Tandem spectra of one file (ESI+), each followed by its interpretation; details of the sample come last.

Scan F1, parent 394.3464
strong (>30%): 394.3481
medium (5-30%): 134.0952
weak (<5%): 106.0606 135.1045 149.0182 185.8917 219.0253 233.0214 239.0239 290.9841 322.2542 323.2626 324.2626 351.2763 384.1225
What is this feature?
Composition C28H44N+; not identified further. A better scan would help confirm this. Elutes at 592 s.

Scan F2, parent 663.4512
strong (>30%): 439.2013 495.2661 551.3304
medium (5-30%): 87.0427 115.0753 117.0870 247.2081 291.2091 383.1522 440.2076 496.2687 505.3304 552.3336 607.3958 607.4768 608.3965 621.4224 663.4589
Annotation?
Likely Tris(2,4-di-tert-butylphenyl)phosphate, CC(C)(C)c1ccc(OP(=O)(Oc2ccc(C(C)(C)C)cc2C(C)(C)C)Oc2ccc(C(C)(C)C)cc2C(C)(C)C)c(C(C)(C)C)c1 (C42H63O4P, [M+H]+). Likely class: Organic phosphoric acids and derivatives. (p = 0.80). Elutes at 672 s.
Structure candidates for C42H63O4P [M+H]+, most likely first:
Tris(2,4-di-tert-butylphenyl)phosphate, CC(C)(C)c1ccc(OP(=O)(Oc2ccc(C(C)(C)C)cc2C(C)(C)C)Oc2ccc(C(C)(C)C)cc2C(C)(C)C)c(C(C)(C)C)c1, p=80%
none of these, p=20%
Peaks:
291.2091 C15H32O3P+
439.2013 C26H32O4P+
495.2661 C30H40O4P+
551.3304 C34H48O4P+
663.4589 C42H64O4P+ precursor

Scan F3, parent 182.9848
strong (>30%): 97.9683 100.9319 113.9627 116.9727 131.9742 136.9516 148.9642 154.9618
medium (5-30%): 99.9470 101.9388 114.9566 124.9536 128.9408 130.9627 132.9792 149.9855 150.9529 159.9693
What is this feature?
Likely inorganic or metal-containing ion. (p = 0.80). Elutes at 748 s.

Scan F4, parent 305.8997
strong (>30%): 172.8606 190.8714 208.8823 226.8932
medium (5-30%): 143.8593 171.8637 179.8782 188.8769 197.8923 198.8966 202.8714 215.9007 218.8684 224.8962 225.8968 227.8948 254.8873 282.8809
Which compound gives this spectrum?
Likely inorganic or metal-containing ion. (p = 0.80). Elutes at 741 s.

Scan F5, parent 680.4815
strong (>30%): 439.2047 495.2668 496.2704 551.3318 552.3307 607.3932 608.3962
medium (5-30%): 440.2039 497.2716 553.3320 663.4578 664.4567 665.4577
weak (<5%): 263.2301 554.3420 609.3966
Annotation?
Likely Tris(2,4-di-tert-butylphenyl)phosphate, CC(C)(C)c1ccc(OP(=O)(Oc2ccc(C(C)(C)C)cc2C(C)(C)C)Oc2ccc(C(C)(C)C)cc2C(C)(C)C)c(C(C)(C)C)c1 (C42H63O4P, [M+NH4]+). Likely class: Organic phosphoric acids and derivatives. (p = 0.80). Elutes at 671 s.
Structure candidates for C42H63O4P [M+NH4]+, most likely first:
Tris(2,4-di-tert-butylphenyl)phosphate, CC(C)(C)c1ccc(OP(=O)(Oc2ccc(C(C)(C)C)cc2C(C)(C)C)Oc2ccc(C(C)(C)C)cc2C(C)(C)C)c(C(C)(C)C)c1, p=80%
none of these, p=20%
Peaks:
439.2047 C26H32O4P+
495.2668 C30H40O4P+
554.3420 C33H49NO4P+
607.3932 C38H56O4P+
608.3962 C38H57O4P+•

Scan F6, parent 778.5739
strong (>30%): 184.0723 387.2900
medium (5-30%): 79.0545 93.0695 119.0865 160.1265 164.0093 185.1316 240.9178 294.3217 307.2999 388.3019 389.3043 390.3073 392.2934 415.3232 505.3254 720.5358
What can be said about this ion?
Best ion formula, uncertain: C45H81NO7P+. Likely class: Glycerophospholipids. (p = 0.85). Elutes at 565 s.
Peaks:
79.0545 C6H7+
93.0695 C7H9+
185.1316 C14H17+
307.2999 C21H39O+
387.2900 C25H39O3+
388.3019 C28H38N+
389.3043 C25H41O3+
720.5358 C42H75NO6P+

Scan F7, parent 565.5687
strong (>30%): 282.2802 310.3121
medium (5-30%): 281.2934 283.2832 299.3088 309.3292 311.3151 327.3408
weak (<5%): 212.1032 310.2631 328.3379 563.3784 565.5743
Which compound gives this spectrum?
Tentatively N-[2-(hexadecanoylamino)ethyl]octadecanamide, CCCCCCCCCCCCCCCCCC(=O)NCCNC(=O)CCCCCCCCCCCCCCC or a related isomer (C36H72N2O2, [M+H]+). A better scan would help confirm this. (p = 0.70). Elutes at 559 s.
Structure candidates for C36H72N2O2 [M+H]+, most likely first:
N-[2-(hexadecanoylamino)ethyl]octadecanamide, CCCCCCCCCCCCCCCCCC(=O)NCCNC(=O)CCCCCCCCCCCCCCC, p=70%
none of these, p=30%
Peaks:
282.2802 C18H36NO+
310.3121 C20H40NO+

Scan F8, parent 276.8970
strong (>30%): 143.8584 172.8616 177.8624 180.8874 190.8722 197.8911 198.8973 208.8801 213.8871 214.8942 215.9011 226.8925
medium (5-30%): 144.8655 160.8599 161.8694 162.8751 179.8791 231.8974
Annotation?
Likely inorganic or metal-containing ion. (p = 0.80). Elutes at 744 s.

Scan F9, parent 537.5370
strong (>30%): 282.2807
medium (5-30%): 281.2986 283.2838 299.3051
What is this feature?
Composition C34H69N2O2+; not identified further. A better scan would help confirm this. Elutes at 676 s.

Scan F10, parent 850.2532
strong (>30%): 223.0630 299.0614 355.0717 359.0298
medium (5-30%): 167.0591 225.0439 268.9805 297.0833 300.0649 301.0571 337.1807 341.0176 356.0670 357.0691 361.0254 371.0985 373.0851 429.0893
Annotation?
Likely siloxane background ion. (p = 0.95). Elutes at 624 s.

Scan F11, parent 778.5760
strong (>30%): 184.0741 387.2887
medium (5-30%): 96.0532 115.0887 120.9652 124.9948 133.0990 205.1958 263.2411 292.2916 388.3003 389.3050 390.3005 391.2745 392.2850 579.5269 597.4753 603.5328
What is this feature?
Best ion formula, uncertain: C45H81NO7P+. Elutes at 562 s.
Peaks:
205.1958 C15H25+
387.2887 C25H39O3+
388.3003 C28H38N+
389.3050 C25H41O3+
390.3005 C24H40NO3+
603.5328 C39H71O4+

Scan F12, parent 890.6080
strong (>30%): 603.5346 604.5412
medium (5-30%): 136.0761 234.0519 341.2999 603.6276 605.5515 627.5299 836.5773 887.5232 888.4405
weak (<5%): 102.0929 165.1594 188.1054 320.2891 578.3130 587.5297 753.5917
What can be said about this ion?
Mass differences fit 3 H2O to 836.5773. Small ions: 136.0761 C8H10NO+. Formula: undetermined. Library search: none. Elutes at 556 s.

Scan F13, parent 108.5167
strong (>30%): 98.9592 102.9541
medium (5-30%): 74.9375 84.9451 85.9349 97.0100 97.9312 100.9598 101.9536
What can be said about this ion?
Likely inorganic or metal-containing ion. (p = 0.80). Elutes at 731 s.

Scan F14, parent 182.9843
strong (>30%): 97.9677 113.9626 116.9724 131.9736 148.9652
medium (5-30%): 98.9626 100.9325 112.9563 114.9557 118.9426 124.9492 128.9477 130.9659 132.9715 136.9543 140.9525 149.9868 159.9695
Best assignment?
Likely inorganic or metal-containing ion. (p = 0.80). Elutes at 745 s.

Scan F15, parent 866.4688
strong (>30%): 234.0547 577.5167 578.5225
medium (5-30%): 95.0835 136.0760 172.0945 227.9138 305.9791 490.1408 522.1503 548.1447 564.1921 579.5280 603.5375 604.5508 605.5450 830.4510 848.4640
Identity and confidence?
Mass differences fit 2 H2O to 830.4510. Small ions: 136.0760 C8H10NO+. Formula: undetermined. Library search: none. Elutes at 551 s.

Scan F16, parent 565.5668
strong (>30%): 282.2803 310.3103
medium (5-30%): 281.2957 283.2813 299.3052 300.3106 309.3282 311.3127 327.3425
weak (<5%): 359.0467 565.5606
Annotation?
Likely N-[2-(hexadecanoylamino)ethyl]octadecanamide, CCCCCCCCCCCCCCCCCC(=O)NCCNC(=O)CCCCCCCCCCCCCCC or a close isomer (C36H72N2O2, [M+H]+). Likely class: Fatty Acyls. A better scan would help confirm this. (p = 0.74). Elutes at 580 s.
Structure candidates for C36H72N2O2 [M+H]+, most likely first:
N-[2-(hexadecanoylamino)ethyl]octadecanamide, CCCCCCCCCCCCCCCCCC(=O)NCCNC(=O)CCCCCCCCCCCCCCC, p=74%
none of these, p=26%
Peaks:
281.2957 C18H37N2+
282.2803 C18H36NO+
299.3052 C18H39N2O+
310.3103 C20H40NO+
565.5606 C36H73N2O2+ precursor

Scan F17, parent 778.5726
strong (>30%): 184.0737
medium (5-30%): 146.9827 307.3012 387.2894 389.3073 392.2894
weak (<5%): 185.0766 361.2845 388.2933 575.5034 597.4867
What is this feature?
Best ion formula, uncertain: C45H81NO7P+. Elutes at 546 s.
Peaks:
387.2894 C25H39O3+

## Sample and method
MS platform: maXis
Run type: blank
Method: positive ESI, C18 RP-UPLC, maXis Impact, methanol blank
